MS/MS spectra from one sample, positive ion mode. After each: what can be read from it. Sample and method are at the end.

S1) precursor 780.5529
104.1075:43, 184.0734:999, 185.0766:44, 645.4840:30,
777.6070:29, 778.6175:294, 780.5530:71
Ion formula probably C42H80NNaO8P+. Likely class: Glycerophospholipids. A better scan would help confirm this. Estimated probability 0.85. Retention 11.5 min.
Assigned peaks: 104.1075 C5H14NO+ | 780.5530 precursor

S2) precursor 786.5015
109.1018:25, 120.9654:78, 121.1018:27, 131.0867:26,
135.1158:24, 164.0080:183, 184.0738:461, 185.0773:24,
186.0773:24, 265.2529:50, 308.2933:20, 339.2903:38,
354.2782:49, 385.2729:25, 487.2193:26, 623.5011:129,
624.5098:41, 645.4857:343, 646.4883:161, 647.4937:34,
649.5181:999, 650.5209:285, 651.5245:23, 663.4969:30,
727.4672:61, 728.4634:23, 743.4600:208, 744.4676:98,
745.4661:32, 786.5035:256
Ion formula probably C43H74NNaO8P+. Likely class: Glycerophospholipids. Estimated probability 0.74. Retention 12.2 min.
Assigned peaks: 164.0080 C2H8NNaO4P+ | 265.2529 C18H33O+ | 649.5181 C41H70NaO4+ | 727.4672 C41H69NaO7P+ (C2H5NO lost) | 786.5035 precursor

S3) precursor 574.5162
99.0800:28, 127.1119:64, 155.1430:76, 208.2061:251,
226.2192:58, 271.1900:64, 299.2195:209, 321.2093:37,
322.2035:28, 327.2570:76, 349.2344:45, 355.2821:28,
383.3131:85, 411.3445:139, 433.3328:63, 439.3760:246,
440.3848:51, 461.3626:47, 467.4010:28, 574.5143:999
Small ions: 155.1430 C10H19O+, 127.1119 C8H15O+. Retention 11.7 min.

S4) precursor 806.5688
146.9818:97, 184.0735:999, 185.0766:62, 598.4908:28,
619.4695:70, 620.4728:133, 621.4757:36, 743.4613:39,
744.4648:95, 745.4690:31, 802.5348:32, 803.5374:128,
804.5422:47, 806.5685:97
Likely formula C46H80NO8P ([M+H]+, ion C46H81NO8P+). Likely class: Glycerophospholipids. A better scan would help confirm this. Estimated probability 0.88. Retention 13.2 min.
Assigned peaks: 619.4695 C34H68O7P+ | 806.5685 precursor

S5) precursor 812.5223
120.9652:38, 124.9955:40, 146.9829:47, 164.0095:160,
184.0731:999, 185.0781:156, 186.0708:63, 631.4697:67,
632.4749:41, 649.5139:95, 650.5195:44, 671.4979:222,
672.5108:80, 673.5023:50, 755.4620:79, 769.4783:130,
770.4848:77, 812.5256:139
Ion formula probably C45H76NNaO8P+. Likely class: Glycerophospholipids. Estimated probability 0.83. Retention 12.3 min.
Assigned peaks: 146.9829 C2H5NaO4P+ | 164.0095 C2H8NNaO4P+ | 755.4620 C42H69NaO8P+ (C3H7N lost) | 769.4783 C43H71NaO8P+ (C2H5N lost) | 812.5256 precursor

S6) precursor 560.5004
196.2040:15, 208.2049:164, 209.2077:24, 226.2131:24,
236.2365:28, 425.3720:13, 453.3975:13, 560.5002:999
Tentatively the lipid Cer 34:1;O2 (C34H67NO3, [M+Na]+). This ion alone may not settle the call. Estimated probability 0.59. Retention 11.4 min.
Assigned peaks: 208.2049 C12H27NNa+ | 560.5002 precursor

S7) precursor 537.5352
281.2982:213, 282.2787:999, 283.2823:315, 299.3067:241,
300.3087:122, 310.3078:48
Ion formula probably C34H69N2O2+. A better scan would help confirm this. Retention 11.9 min.

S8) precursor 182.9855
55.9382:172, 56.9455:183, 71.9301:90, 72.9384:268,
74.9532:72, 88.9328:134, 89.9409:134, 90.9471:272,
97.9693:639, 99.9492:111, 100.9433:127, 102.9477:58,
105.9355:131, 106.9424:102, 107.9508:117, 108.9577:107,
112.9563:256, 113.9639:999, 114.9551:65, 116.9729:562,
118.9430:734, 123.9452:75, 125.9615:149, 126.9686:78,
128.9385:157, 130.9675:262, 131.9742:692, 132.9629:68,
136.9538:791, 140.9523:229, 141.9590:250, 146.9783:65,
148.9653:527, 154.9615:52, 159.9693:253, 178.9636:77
Likely inorganic or metal-containing ion. Estimated probability 0.80. Retention 13.4 min.

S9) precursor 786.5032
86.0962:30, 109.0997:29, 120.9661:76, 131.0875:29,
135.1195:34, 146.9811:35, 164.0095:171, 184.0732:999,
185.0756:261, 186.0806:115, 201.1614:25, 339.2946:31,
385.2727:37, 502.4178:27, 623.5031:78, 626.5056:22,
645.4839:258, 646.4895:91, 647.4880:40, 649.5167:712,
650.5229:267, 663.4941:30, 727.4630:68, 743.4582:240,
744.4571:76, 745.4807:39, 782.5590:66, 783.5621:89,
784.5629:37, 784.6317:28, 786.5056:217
Ion formula probably C43H74NNaO8P+. Estimated probability 0.52. Retention 12.6 min.
Assigned peaks: 164.0095 C2H8NNaO4P+ | 649.5167 C41H70NaO4+ | 744.4571 C40H68NNaO8P+ (C3H6 lost) | 786.5056 precursor

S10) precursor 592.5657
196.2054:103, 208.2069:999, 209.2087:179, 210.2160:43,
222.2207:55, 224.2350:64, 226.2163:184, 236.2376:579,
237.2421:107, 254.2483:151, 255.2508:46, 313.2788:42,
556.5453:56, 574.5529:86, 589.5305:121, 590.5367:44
Tentatively the lipid Cer 38:2;O2 (C38H73NO3, [M+H]+). A better scan would help confirm this. Estimated probability 0.61. Retention 12.1 min.
Assigned peaks: 208.2069 C14H26N+ | 226.2163 C14H28NO+ | 236.2376 C16H30N+ | 254.2483 C16H32NO+ | 556.5453 C38H70NO+ (2 H2O lost)

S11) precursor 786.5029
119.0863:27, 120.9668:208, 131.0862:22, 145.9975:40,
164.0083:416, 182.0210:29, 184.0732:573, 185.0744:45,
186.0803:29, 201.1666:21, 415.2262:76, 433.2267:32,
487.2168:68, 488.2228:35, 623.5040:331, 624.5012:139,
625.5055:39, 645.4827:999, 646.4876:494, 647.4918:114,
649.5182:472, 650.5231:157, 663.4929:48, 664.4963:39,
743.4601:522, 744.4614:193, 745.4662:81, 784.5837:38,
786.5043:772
The ion is C43H74NNaO8P+. Likely class: Glycerophospholipids. Estimated probability 0.98. Retention 11.6 min.
Assigned peaks: 145.9975 C2H6NNaO3P+ | 164.0083 C2H8NNaO4P+ | 624.5012 C40H66NO4+ | 649.5182 C41H70NaO4+ | 786.5043 precursor

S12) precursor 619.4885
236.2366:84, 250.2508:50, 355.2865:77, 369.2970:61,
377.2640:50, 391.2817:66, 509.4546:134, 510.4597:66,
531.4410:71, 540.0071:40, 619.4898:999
Likely formula C36H68O6 ([M+Na]+, ion C36H68NaO6+). Retention 12.8 min.

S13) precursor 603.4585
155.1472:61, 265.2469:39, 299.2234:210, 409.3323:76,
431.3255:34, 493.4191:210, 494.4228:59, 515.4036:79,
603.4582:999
The ion is C35H64NaO6+. A better scan would help confirm this. Retention 11.8 min.

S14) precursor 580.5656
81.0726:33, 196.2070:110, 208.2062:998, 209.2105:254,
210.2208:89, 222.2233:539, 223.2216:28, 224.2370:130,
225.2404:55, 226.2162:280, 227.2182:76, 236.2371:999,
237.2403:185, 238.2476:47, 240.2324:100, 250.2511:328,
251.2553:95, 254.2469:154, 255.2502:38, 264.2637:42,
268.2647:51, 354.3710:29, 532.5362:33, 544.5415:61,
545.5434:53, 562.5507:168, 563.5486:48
Tentatively the lipid Cer 37:1;O2 (C37H73NO3, [M+H]+). A better scan would help confirm this. Estimated probability 0.66. Retention 12.5 min.
Assigned peaks: 196.2070 C13H26N+ | 208.2062 C14H26N+ | 224.2370 C15H30N+ | 226.2162 C14H28NO+ | 236.2371 C16H30N+ | 240.2324 C15H30NO+ | 268.2647 C17H34NO+

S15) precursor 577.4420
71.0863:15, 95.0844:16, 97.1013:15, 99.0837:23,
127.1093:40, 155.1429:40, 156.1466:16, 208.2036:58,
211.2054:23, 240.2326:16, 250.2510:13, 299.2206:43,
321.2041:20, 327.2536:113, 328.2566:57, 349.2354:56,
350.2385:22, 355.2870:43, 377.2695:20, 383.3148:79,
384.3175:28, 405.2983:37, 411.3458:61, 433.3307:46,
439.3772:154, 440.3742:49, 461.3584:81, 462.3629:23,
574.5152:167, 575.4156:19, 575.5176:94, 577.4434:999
Small ions: 97.1013 C7H13+, 71.0863 C5H11+. Retention 11.7 min.

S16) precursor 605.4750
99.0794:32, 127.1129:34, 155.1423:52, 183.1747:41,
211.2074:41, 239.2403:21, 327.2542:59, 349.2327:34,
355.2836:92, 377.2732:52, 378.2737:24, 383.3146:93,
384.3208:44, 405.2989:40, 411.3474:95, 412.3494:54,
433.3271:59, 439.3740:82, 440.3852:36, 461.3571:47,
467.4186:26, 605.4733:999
The ion is C35H66NaO6+. A better scan would help confirm this. Retention 12.3 min.

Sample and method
Source given for the study: food metagenome
Instrument: maXis
Extract: ethanol-water (19:1)
Setting: solid material, frozen
Method: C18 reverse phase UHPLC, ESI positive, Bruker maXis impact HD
Material: Shrimp_cooked_NS_as_to_cooking_method
Study: GFOP - Food - Beverage - Data set 1
Tags: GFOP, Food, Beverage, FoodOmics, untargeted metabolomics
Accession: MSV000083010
